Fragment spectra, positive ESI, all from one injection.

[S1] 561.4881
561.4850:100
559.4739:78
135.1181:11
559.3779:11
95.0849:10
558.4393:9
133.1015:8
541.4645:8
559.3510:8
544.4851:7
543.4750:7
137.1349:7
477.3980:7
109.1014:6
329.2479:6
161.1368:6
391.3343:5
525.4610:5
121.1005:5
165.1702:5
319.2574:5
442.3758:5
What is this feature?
Ion formula probably C36H65O4+. This scan alone may not settle the call. Retention 11.7 min.

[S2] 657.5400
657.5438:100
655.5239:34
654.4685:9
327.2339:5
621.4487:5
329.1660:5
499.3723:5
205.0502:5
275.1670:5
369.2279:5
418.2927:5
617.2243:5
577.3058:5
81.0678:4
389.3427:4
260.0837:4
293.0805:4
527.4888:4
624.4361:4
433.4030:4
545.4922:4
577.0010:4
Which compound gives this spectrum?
Ion formula probably C40H74NaO5+. This scan alone may not settle the call. Retention 11.7 min.

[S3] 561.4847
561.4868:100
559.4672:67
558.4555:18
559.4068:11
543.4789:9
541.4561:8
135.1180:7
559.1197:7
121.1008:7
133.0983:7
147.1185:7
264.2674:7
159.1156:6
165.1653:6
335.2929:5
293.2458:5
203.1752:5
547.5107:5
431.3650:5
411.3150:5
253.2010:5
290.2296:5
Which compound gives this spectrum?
Ion formula probably C36H65O4+. This scan alone may not settle the call. Retention 11.6 min.

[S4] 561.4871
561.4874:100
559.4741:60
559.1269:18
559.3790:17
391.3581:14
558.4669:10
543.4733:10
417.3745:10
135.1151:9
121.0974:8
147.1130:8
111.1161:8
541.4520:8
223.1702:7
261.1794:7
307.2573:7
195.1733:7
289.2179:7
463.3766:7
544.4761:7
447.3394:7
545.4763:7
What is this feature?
Ion formula probably C36H65O4+. Retention 11.6 min.

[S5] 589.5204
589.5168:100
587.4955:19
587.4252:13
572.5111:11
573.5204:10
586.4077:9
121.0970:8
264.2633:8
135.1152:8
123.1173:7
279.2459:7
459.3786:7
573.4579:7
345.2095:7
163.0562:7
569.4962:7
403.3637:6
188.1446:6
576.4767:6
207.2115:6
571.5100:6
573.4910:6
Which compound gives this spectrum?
Ion formula probably C38H69O4+. This scan alone may not settle the call. Retention 11.6 min.

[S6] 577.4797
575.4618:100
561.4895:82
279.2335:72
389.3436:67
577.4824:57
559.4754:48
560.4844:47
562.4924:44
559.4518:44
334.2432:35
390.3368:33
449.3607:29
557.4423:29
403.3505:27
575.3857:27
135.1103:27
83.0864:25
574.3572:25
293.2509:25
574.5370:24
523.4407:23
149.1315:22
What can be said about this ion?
Ion formula probably C36H65O5+. This scan alone may not settle the call. Retention 11.7 min.

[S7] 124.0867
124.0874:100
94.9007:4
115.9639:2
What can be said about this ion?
Composition C6H10N3+; not identified further. This scan alone may not settle the call. Retention 11.6 min.

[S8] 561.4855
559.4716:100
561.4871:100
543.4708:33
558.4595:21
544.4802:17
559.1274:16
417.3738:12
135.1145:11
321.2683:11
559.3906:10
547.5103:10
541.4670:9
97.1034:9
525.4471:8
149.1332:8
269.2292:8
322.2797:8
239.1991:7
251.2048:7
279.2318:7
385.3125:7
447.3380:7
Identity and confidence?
Ion formula probably C36H65O4+. This scan alone may not settle the call. Retention 11.6 min.

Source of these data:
Species: Mus musculus
Mass spectrometer: maXis
Preparation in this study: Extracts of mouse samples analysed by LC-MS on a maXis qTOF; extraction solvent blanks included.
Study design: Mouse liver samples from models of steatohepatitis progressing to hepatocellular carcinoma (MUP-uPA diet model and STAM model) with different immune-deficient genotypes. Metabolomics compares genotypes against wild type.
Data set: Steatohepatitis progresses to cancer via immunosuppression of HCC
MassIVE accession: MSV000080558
